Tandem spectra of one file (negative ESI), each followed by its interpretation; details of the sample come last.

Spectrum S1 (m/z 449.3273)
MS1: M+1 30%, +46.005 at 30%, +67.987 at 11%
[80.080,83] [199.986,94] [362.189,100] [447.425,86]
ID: Tentative composition C27H45O5-. A better scan would help confirm this. Much of the strong signal is not assigned to this ion. Elutes at 7.6 min. Collision energy 60.

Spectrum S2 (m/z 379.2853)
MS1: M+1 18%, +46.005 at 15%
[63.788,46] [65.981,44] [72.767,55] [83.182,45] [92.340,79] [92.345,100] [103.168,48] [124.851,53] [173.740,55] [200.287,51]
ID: Tentative composition C23H39O4-. A better scan would help confirm this. Much of the strong signal is not assigned to this ion. Elutes at 7.6 min. Collision energy 60.

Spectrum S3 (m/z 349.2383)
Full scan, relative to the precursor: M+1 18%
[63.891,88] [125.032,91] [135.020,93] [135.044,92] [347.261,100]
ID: Tentative composition C21H33O4-. Much of the strong signal is not assigned to this ion. Elutes at 7.6 min. Collision energy 60.

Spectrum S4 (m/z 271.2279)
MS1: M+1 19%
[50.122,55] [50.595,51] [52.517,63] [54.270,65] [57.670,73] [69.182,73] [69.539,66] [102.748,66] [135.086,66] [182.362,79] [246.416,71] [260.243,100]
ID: Tentative composition C16H31O3-. A better scan would help confirm this. Much of the strong signal is not assigned to this ion. Elutes at 7.6 min. Collision energy 60.

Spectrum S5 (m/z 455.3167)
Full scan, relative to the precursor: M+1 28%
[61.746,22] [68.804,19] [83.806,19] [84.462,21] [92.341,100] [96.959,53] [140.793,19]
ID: Tentative composition C29H43O4-. A better scan would help confirm this. Much of the strong signal is not assigned to this ion. Elutes at 7.6 min. Collision energy 60.

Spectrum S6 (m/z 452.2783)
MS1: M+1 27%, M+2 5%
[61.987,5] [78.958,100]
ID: Tentative composition C21H43NO7P-. Elutes at 7.6 min. Collision energy 60.

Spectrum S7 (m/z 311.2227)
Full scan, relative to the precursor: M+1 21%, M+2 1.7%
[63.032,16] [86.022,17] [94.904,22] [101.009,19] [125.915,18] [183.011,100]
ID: Tentative composition C18H31O4-. Much of the strong signal is not assigned to this ion. Elutes at 7.7 min. Collision energy 60.

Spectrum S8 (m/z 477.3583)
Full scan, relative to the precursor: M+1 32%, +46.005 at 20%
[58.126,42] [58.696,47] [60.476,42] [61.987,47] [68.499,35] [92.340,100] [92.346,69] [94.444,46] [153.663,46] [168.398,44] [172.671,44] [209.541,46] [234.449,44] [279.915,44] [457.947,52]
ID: Tentative composition C29H49O5-. Much of the strong signal is not assigned to this ion. Elutes at 7.7 min. Collision energy 60.

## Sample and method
Species: Rattus norvegicus
Mass spectrometer: Thermo Q Exactive Orbitrap
Time: 2 weeks
Dose: 0.07875 g/kg body weight
Health: CCl4-induced liver fibrosis
Material: feces
Treatment: Rhododendron molle extract
Sample: concentration: 0.07875g/kg (body weight)
Project: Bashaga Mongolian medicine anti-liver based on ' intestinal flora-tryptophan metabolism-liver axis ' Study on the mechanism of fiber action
